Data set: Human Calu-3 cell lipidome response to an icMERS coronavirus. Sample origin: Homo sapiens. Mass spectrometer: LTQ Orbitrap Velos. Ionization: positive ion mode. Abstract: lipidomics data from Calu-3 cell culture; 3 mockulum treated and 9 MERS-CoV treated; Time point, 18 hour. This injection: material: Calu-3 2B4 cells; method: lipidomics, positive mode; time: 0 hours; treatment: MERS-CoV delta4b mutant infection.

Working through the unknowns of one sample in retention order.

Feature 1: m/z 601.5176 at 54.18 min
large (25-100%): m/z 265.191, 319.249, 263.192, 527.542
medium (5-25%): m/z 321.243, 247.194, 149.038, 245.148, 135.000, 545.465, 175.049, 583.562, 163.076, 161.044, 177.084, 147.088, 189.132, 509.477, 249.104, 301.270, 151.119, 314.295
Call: Tentative composition C39H69O4+. This scan alone may not settle the call. Much of the strong signal is not assigned to this ion.

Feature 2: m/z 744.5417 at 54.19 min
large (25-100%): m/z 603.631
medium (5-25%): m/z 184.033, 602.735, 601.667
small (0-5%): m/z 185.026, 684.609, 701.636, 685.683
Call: Tentative composition C41H77NO8P+. What was isolated is the M+2 isotope of that ion.

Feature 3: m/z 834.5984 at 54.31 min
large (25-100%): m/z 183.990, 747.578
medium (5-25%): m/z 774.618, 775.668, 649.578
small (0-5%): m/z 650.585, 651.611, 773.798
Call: Tentative composition C48H85NO8P+. This scan alone may not settle the call. Much of the strong signal is not assigned to this ion.

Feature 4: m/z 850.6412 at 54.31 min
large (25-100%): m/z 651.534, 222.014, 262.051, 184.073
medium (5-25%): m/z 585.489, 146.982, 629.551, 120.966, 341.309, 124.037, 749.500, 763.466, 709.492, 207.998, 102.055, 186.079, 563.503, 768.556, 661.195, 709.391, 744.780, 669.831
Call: Small ions: 102.055 C4H8NO2+.

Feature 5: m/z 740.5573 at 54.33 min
large (25-100%): m/z 681.484 [C37H71NaO7P+], 535.510 [C35H67O3+], 740.558 [precursor]
medium (5-25%): m/z 146.982 [C2H5NaO4P+], 682.487, 557.492, 536.513
small (0-5%): m/z 184.074, 599.504, 558.493
Call: A weak lead: PC O-32:1, C40H80NO7P, [M+Na]+. Confidence 0.54.

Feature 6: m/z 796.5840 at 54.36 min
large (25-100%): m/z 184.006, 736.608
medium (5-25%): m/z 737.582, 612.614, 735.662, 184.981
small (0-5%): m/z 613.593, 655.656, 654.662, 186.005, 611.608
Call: Tentative composition C45H83NO8P+. This scan alone may not settle the call.

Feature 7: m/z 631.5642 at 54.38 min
large (25-100%): m/z 341.305 [C21H41O3+], 631.567 [precursor], 95.085 [C7H11+], 109.101 [C8H13+]
medium (5-25%): m/z 123.117 [C9H15+], 97.101 [C7H13+], 121.101 [C9H13+], 395.316 [C24H43O4+], 161.133 [C12H17+], 273.258 [C20H33+], 111.117 [C8H15+], 137.133 [C10H17+], 267.269 [C18H35O+], 133.101 [C10H13+], 97.065 [C6H9O+], 107.086 [C8H11+], 135.117 [C10H15+], 175.149 [C13H19+], 147.117 [C11H15+], 93.070 [C7H9+], 119.086 [C9H11+]
small (0-5%): m/z 151.148 [C11H19+]
Call: Likely formula C41H76O5 ([M+H-H2O]+, ion C41H75O4+). Likely class: Glycerolipids. Confidence 0.91.

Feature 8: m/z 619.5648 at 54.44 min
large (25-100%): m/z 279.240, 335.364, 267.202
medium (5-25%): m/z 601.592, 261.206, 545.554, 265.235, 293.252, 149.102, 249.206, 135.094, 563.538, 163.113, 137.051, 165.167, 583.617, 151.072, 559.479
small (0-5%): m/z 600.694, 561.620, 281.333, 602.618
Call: The ion is C40H75O4+. This scan alone may not settle the call. Much of the strong signal is not assigned to this ion.

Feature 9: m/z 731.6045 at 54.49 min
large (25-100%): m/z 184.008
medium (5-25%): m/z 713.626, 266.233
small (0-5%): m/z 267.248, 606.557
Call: The ion is C41H84N2O6P+.

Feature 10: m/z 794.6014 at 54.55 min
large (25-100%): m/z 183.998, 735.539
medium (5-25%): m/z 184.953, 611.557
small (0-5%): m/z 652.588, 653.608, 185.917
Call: Tentative composition C46H85NO7P+. This scan alone may not settle the call. Much of the strong signal is not assigned to this ion.

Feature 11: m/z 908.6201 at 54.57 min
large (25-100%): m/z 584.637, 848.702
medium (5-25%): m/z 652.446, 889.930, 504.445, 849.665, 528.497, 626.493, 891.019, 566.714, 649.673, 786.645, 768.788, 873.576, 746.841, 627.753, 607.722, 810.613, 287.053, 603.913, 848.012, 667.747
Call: Tentative composition C47H91NO13P+.

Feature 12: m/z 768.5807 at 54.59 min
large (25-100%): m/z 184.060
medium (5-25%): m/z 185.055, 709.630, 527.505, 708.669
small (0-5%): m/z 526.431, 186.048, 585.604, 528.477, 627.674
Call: Tentative composition C44H81NO7P+. What was isolated is the M+2 isotope of that ion. Confidence 0.52.

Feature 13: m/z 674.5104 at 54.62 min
large (25-100%): m/z 364.323 [C23H42NO2+], 311.326
medium (5-25%): m/z 656.616, 336.294, 390.340
small (0-5%): m/z 339.343
Call: Tentative composition C37H73NO7P+. Confidence 0.57.

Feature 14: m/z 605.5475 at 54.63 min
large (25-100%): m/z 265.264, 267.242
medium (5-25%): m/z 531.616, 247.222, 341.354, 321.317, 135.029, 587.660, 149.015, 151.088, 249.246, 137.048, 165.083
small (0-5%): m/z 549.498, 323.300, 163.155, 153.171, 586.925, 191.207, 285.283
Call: The ion is C39H73O4+. This scan alone may not settle the call. Much of the strong signal is not assigned to this ion.

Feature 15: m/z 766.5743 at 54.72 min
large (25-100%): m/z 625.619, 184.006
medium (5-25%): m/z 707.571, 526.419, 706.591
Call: Tentative composition C44H81NO7P+. This scan alone may not settle the call.

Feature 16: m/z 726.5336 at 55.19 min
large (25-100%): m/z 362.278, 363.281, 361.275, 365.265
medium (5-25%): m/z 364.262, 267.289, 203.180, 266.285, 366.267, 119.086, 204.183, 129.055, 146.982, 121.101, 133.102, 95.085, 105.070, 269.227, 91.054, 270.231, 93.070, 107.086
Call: Small ions: 133.102 C10H13+, 129.055 C6H9O3+, 121.101 C9H13+, 119.086 C9H11+, 107.086 C8H11+, 105.070 C8H9+, 95.085 C7H11+, 93.070 C7H9+, 91.054 C7H7+.

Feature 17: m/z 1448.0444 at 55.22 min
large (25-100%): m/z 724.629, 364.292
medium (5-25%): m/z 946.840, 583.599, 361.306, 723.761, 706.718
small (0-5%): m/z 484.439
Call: Tentative composition C82H149N2O14P2+. This ion alone may not settle the call. Much of the strong signal is not assigned to this ion.

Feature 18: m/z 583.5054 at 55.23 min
large (25-100%): m/z 279.269 [C19H35O+], 95.085 [C7H11+], 121.101 [C9H13+], 583.509 [precursor], 93.070 [C7H9+]
medium (5-25%): m/z 97.065 [C6H9O+], 107.086 [C8H11+], 109.101 [C8H13+], 135.117 [C10H15+], 91.054 [C7H7+], 119.086 [C9H11+], 133.102 [C10H13+], 105.070 [C8H9+], 97.101 [C7H13+], 285.223 [C20H29O+], 131.086 [C10H11+], 123.117 [C9H15+], 203.180 [C15H23+], 149.132 [C11H17+], 117.070 [C9H9+], 147.117 [C11H15+], 565.500 [C39H65O2+]
Call: Tentative composition C39H67O3+. Confidence 0.51.

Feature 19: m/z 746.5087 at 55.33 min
large (25-100%): m/z 184.074, 605.491, 164.009 [C2H8NNaO4P+]
medium (5-25%): m/z 703.469 [C39H69NaO7P+], 120.966, 463.223 [C23H37NaO6P+], 279.269 [C19H35O+], 185.077, 145.998 [C2H6NNaO3P+]
small (0-5%): m/z 417.238 [C19H39NaO6P+], 623.503, 386.244, 186.078, 583.510 [C39H67O3+], 176.993, 95.085, 121.101, 97.065, 125.000, 135.117, 203.180
Call: Tentative composition C41H74NNaO7P+. Likely class: Glycerophospholipids. Confidence 0.72.

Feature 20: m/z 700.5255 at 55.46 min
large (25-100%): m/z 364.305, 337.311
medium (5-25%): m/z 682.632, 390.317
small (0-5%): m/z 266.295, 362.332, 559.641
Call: The ion is C39H75NO7P+. This scan alone may not settle the call.

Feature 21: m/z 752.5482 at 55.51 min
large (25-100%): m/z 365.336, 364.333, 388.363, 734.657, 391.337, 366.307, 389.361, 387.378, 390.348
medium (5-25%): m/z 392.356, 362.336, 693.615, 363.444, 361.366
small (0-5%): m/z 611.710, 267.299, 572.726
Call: Tentative composition C43H77NO7P+. What was isolated is the M+2 isotope of that ion.

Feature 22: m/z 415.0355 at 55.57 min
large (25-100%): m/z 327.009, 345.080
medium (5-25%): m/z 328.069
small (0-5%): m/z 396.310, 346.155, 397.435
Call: Reads as inorganic or metal-containing ion. This scan alone may not settle the call. Confidence 0.78.
